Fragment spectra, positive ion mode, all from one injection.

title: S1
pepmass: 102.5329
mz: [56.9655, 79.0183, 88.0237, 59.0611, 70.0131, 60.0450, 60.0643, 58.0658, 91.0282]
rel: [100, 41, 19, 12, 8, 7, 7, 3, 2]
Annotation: Unassigned. tR 8.5 min.

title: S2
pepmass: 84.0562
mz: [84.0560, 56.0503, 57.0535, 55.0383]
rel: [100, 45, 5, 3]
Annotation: Tentative composition C3H6N3+. A better scan would help confirm this. tR 8.4 min.

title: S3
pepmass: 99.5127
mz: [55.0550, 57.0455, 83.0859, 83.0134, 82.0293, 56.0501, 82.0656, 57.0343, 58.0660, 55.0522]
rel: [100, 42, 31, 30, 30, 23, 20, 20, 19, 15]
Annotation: No confident match or formula. tR 8.1 min.

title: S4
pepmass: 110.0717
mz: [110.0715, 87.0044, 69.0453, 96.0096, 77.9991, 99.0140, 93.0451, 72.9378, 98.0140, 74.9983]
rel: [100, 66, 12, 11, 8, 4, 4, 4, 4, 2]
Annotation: Ion C5H8N3+, likely [M+H]+ of C5H7N3; structure open. tR 8.6 min.

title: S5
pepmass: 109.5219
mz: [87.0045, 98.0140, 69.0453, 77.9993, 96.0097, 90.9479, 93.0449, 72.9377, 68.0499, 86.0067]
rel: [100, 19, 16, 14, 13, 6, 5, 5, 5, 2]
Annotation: Unknown. tR 8.3 min.

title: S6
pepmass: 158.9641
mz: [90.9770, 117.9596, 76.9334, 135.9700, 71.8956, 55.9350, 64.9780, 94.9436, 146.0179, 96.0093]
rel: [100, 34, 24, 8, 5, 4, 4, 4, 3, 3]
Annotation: Reads as inorganic or metal-containing ion. tR 8.5 min.

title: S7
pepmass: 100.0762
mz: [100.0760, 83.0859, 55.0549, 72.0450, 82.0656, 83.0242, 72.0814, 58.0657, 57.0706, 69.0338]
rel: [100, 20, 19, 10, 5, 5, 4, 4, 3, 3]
label: ["C5H10NO+ (precursor)", null, "C4H7+", "C3H6NO+", "C5H8N+", null, "C4H10N+", "C3H8N+", "C4H9+", "C4H5O+"]
Annotation: The ion is C5H10NO+. tR 8.6 min.

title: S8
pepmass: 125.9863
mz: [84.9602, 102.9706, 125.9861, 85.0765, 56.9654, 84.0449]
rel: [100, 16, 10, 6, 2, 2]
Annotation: Probably not a sample metabolite as such: calcium adduct ion, CaC3H4NO2+. tR 8.2 min.

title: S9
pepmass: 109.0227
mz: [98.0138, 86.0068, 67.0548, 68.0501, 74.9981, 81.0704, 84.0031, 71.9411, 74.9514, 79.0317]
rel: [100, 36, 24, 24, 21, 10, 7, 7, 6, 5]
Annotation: Not annotated. tR 8.4 min.

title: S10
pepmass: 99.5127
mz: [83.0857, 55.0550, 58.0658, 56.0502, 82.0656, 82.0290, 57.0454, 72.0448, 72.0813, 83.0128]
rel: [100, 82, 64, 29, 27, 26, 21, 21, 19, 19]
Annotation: No confident match or formula. tR 8.5 min.

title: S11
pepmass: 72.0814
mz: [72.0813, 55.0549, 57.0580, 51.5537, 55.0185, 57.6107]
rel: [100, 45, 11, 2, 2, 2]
label: ["C4H10N+ (precursor)", "C4H7+", null, null, null, null]
Annotation: Tentative composition C4H10N+. tR 8.2 min.

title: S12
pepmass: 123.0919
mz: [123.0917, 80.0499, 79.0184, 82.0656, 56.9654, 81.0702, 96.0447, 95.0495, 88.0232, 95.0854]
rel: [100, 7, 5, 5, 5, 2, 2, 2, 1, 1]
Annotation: The ion is C7H11N2+. A better scan would help confirm this. tR 8.4 min.

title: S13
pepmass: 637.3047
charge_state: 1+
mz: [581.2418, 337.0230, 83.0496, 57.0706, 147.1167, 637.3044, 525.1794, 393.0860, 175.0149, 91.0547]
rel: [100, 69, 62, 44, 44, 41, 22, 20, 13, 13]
label: ["C29H43O8P2+", null, "C5H7O+", "C4H9+", "C11H15+", "C33H51O8P2+ (precursor)", "C25H35O8P2+", "C15H23O8P2+", "C6H8O4P+", "C7H7+"]
Annotation: Tentative composition C33H51O8P2+. tR 8.2 min.
Structure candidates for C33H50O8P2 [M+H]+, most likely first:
  CC(C)(C)c1ccc(OP2(=O)OCC3(CO2)COP(=O)(Oc2ccc(C(C)(C)C)cc2C(C)(C)C)OC3)c(C(C)(C)C)c1, p=49%
  other, p=51%

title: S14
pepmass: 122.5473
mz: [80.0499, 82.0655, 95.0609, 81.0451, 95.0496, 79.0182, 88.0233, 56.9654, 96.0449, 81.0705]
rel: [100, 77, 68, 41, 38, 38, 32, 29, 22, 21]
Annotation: No annotation. tR 8.7 min.

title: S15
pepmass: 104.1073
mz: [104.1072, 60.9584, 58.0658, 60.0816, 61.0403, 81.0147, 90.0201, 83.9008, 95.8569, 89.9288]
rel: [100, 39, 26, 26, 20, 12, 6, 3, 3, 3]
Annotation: The ion is C5H14NO+. tR 8.2 min.

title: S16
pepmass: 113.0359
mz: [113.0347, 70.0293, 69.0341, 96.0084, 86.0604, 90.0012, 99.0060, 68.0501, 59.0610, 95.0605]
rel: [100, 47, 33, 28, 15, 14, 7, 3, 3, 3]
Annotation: Precursor loses NH3 to 96.0084, HNCO to 70.0293. Low-mass fragments fit 96.0084 C4H2NO2+, 70.0293 C3H4NO+, 69.0341 C4H5O+. tR 8.3 min.

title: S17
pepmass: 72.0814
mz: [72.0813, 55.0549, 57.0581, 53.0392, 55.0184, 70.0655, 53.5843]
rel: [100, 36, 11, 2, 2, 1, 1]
label: ["C4H10N+ (precursor)", "C4H7+", null, null, null, null, null]
Annotation: Tentative composition C4H10N+. tR 8.5 min.

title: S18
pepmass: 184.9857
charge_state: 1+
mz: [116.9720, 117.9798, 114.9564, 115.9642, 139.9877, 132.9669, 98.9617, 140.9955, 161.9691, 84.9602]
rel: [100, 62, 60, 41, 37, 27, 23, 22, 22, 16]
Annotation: Reads as inorganic or metal-containing ion. tR 8.5 min.

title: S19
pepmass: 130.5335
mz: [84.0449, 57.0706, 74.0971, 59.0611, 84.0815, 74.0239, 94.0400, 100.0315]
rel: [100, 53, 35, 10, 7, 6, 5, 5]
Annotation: Unassigned. tR 8.1 min.

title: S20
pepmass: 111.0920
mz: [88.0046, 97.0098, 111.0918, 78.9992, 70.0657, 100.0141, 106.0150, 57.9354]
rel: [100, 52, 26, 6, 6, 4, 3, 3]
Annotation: The ion is C6H11N2+. A better scan would help confirm this. Much of the strong signal is not assigned to this ion. tR 8.6 min.

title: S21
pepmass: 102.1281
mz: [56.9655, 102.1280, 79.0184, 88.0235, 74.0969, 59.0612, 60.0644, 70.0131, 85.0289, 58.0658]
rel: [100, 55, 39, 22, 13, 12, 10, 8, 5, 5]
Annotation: The ion is C6H16N+. A better scan would help confirm this. Much of the strong signal is not assigned to this ion. tR 8.7 min.

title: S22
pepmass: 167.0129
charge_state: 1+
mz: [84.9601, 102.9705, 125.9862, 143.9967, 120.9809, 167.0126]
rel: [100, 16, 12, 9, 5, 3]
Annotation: Probably not a sample metabolite as such: calcium adduct ion, CaC5H7N2O2+. tR 8.1 min.

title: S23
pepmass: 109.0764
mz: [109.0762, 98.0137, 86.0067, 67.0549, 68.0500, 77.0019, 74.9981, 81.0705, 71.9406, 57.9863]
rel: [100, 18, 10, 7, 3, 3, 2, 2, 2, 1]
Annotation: Ion C6H9N2+, likely [M+H]+ of C6H8N2; structure open. tR 8.4 min.

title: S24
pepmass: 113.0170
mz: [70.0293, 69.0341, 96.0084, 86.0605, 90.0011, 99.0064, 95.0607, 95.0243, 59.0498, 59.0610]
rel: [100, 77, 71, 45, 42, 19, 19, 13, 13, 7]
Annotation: No annotation. tR 8.4 min.

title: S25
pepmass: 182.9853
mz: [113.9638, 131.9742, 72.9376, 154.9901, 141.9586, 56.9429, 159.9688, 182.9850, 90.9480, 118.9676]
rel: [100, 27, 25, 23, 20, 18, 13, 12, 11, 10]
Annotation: Reads as inorganic or metal-containing ion. tR 8.3 min.

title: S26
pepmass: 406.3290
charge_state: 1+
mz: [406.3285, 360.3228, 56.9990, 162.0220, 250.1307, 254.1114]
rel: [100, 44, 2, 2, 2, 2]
label: ["C23H45NNaO3+ (precursor)", "C22H43NNaO+", null, null, null, null]
Annotation: Tentative composition C23H45NNaO3+. A better scan would help confirm this. tR 8.5 min.

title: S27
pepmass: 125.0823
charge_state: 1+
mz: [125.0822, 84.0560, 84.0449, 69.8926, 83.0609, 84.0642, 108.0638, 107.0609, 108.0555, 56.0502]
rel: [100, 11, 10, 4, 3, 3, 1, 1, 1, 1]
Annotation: Low-mass fragments fit 108.0555 C5H6N3+, 84.0449 C4H6NO+, 83.0609 C4H7N2+. tR 8.4 min.

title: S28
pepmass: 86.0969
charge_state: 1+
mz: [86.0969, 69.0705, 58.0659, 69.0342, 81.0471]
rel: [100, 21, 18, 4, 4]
label: ["C5H12N+ (precursor)", "C5H9+", "C3H8N+", null, null]
Annotation: Ion C5H12N+, likely [M+H]+ of C5H11N; structure open. tR 8.1 min.
Structure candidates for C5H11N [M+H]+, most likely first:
  Piperidine, C1CCNCC1, p=40%
  3-methylbutan-1-imine, CC(C)CC=N, p=10%
  2-methylbutan-1-imine, CCC(C)C=N, p=4%
  other, p=46%

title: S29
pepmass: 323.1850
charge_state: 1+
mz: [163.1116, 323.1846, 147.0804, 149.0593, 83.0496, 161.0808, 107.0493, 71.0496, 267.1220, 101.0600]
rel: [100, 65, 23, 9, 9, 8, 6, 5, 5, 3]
label: ["C11H15O+", "C18H27O5+ (precursor)", "C10H11O+", "C9H9O2+", "C5H7O+", "C7H13O4+", "C7H7O+", "C4H7O+", "C14H19O5+", null]
Annotation: Tentative composition C18H27O5+. tR 8.1 min.
Structure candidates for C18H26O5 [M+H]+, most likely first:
  CC(C)(C)c1cc(CCC(=O)OCC2(CO)COC2)ccc1O (in silico), p=14%
  other, p=86%

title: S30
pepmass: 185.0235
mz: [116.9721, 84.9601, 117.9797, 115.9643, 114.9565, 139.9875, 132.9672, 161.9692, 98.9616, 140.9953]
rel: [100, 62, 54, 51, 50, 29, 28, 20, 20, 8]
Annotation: Reads as inorganic or metal-containing ion. tR 8.0 min.

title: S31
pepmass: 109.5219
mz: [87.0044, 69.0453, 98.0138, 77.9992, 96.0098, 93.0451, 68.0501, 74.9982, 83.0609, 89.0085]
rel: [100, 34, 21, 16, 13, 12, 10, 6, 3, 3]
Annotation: No confident match or formula. tR 8.7 min.

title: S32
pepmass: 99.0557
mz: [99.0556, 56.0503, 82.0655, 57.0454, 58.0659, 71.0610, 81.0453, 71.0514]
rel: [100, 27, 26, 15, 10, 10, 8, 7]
label: ["C4H7N2O+ (precursor)", "C3H6N+", null, "C2H5N2+", null, "C3H7N2+", "C4H5N2+", null]
Annotation: Ion C4H7N2O+, likely [M+H]+ of C4H6N2O; structure open. tR 8.7 min.

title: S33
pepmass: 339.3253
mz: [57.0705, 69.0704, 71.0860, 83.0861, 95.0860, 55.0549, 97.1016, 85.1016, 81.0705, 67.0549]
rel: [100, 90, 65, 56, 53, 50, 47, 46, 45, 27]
label: ["C4H9+", "C5H9+", "C5H11+", "C6H11+", "C7H11+", "C4H7+", "C7H13+", "C6H13+", "C6H9+", "C5H7+"]
Annotation: [M+H-H2O]+ of C22H44O3; a weak lead is 8-hydroxydocosanoic acid, CCCCCCCCCCCCCCC(O)CCCCCCC(=O)O or something close to it. tR 8.3 min.

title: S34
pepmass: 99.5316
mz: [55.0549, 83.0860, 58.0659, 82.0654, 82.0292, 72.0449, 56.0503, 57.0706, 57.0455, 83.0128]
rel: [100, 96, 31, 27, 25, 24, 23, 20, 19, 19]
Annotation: Unknown. tR 8.5 min.

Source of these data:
Instrument: Q Exactive Plus
Material: backyard soil
State: VA
Setting: city: Virginia Beach
Extract: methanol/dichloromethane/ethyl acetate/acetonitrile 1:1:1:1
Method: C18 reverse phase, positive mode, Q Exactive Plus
Data set: Universtiy of Oklahoma USA soils 2019
